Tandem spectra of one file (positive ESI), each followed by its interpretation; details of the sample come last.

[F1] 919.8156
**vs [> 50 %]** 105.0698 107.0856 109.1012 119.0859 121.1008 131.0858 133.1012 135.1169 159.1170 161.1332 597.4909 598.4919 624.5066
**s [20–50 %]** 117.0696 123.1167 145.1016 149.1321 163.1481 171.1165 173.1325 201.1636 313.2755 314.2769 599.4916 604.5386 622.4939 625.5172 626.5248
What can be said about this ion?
Ion formula C57H108NO7+; adduct and structure open. What was isolated is the M+1 isotope of that ion. The spectrum may be mixed. Retention time: 20.1 min. Collision energy 30.

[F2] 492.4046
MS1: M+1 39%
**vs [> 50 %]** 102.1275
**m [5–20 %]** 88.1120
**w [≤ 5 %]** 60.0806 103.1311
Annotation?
Tentative composition C30H54NO4+. Retention time: 20.1 min. Collision energy 30.
Peaks:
  88.1120 = C5H14N+
  102.1275 = C6H16N+

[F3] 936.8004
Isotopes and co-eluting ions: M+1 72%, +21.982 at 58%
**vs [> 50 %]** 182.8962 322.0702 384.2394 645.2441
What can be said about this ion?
Tentative composition C60H106NO6+. Retention time: 20.1 min. Collision energy 30.

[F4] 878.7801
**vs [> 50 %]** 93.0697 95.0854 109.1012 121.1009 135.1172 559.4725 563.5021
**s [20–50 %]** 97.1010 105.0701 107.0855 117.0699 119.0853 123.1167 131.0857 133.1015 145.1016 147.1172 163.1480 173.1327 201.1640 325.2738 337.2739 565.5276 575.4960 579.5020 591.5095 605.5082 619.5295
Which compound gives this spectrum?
Tentative composition C54H104NO7+. A better scan would help confirm this. The spectrum may be mixed. Retention time: 20.1 min. Collision energy 30.
Peaks:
  93.0697 = C7H9+
  95.0854 = C7H11+
  97.1010 = C7H13+
  105.0701 = C8H9+
  107.0855 = C8H11+
  109.1012 = C8H13+
  117.0699 = C9H9+
  119.0853 = C9H11+
  121.1009 = C9H13+
  123.1167 = C9H15+
  131.0857 = C10H11+
  133.1015 = C10H13+
  135.1172 = C10H15+
  145.1016 = C11H13+
  147.1172 = C11H15+
  163.1480 = C12H19+
  173.1327 = C13H17+
  201.1640 = C15H21+
  325.2738 = C20H37O3+
  337.2739 = C21H37O3+
  563.5021 = C36H67O4+
  619.5295 = C39H71O5+

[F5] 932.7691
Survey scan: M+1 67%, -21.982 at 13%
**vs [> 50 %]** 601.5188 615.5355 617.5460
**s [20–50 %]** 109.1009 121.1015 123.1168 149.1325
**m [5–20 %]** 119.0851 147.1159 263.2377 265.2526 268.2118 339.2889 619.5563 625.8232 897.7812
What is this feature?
Tentative composition C60H102NO6+. Retention time: 20.1 min. Collision energy 30.
Peaks:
  109.1009 = C8H13+
  119.0851 = C9H11+
  121.1015 = C9H13+
  123.1168 = C9H15+
  147.1159 = C11H15+
  149.1325 = C11H17+
  265.2526 = C18H33O+
  339.2889 = C21H39O3+
  601.5188 = C39H69O4+
  615.5355 = C43H69NO+•

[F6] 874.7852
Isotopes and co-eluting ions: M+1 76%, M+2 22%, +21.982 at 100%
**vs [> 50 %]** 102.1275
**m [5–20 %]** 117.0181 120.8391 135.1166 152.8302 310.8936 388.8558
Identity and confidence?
Tentative composition C55H104NO6+. Retention time: 20.1 min. Collision energy 30.
Peaks:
  117.0181 = C4H5O4+
  135.1166 = C10H15+

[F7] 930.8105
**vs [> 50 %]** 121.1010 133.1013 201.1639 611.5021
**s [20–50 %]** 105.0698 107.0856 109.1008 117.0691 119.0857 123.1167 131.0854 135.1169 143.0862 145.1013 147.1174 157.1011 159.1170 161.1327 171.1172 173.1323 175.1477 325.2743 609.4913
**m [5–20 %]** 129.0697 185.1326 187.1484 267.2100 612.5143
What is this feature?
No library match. No formula scored well. By mass alone: 173.1323 C13H17+, 159.1170 C12H15+, 157.1011 C12H13+, 145.1013 C11H13+, 135.1169 C10H15+, 133.1013 C10H13+, 131.0854 C10H11+, 129.0697 C10H9+, 123.1167 C9H15+, 121.1010 C9H13+, 119.0857 C9H11+, 109.1008 C8H13+, 107.0856 C8H11+, 105.0698 C8H9+. The spectrum may be mixed. Retention time: 20.1 min. Collision energy 30.

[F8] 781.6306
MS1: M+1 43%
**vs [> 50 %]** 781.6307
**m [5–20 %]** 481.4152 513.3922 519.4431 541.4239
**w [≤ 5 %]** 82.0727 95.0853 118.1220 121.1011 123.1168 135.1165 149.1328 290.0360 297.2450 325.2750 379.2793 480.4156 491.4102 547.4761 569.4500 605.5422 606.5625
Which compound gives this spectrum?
Tentative composition C48H86NaO6+. Retention time: 20.1 min. Collision energy 30.

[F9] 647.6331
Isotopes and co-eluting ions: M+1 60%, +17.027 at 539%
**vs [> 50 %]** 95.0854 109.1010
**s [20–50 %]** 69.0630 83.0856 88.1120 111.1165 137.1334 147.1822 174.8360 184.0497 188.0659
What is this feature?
Tentative composition C43H83O3+. This ion alone may not settle the call. Retention time: 20.1 min. Collision energy 30.

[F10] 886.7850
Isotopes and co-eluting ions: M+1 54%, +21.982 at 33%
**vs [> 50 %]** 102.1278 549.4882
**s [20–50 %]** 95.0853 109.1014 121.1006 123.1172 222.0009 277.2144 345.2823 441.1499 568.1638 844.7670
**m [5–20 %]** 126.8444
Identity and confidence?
Tentative composition C56H104NO6+. Retention time: 20.1 min. Collision energy 30.
Peaks:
  95.0853 = C7H11+
  109.1014 = C8H13+
  121.1006 = C9H13+
  123.1172 = C9H15+
  549.4882 = C35H65O4+

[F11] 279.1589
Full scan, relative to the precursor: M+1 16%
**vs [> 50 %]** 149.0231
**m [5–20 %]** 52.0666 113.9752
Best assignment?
Tentative composition C16H23O4+. Likely class: Benzene and substituted derivatives. Retention time: 20.1 min. Collision energy 30.
Peaks:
  149.0231 = C8H5O3+
Chance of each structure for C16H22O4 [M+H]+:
  Dibutyl phthalate, CCCCOC(=O)c1ccccc1C(=O)OCCCC 26%
  Octyl hydrogen phthalate, CCCCCCCCOC(=O)c1ccccc1C(=O)O 4%
  Diisobutyl phthalate, CC(C)COC(=O)c1ccccc1C(=O)OCC(C)C 4%
  other 66%

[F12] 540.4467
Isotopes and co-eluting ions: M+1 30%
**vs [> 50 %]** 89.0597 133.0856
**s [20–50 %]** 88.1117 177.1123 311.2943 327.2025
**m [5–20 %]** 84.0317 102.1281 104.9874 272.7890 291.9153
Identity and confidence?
Tentative composition C28H62NO8+. Retention time: 20.1 min. Collision energy 30.

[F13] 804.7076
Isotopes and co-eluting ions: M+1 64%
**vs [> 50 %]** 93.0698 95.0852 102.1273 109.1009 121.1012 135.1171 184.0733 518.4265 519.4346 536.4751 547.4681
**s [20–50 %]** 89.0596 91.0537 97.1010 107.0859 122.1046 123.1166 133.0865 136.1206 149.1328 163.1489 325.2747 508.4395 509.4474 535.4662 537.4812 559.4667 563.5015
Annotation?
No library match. No formula scored well. By mass alone: 123.1166 C9H15+, 121.1012 C9H13+, 109.1009 C8H13+, 102.1273 C6H16N+, 97.1010 C7H13+, 95.0852 C7H11+, 93.0698 C7H9+, 91.0537 C7H7+, 89.0596 C4H9O2+. Often a marker: 91.0537 (benzyl or tropylium), 89.0596 (polyethylene glycol unit); isomers are possible. Retention time: 20.1 min. Collision energy 30.

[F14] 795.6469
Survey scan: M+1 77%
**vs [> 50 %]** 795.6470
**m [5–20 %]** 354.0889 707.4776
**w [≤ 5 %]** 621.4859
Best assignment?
Ion formula C49H88NaO6+; adduct and structure open. A better scan would help confirm this. Retention time: 20.1 min. Collision energy 30.

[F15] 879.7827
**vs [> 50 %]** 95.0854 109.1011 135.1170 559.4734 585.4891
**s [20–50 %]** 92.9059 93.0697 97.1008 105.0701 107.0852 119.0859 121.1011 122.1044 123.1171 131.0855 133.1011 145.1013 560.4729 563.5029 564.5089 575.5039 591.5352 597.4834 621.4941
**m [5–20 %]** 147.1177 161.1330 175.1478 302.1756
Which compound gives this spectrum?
Ion formula C54H104NO7+; adduct and structure open. Likely class: Glycerolipids. What was isolated is the M+1 isotope of that ion. The spectrum may be mixed. Retention time: 20.1 min. Collision energy 30.

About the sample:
Instrument: Thermo Orbitrap ID-X Tribrid
Method: positive mode lipidomics, C18
Run type: pooled QC
Sample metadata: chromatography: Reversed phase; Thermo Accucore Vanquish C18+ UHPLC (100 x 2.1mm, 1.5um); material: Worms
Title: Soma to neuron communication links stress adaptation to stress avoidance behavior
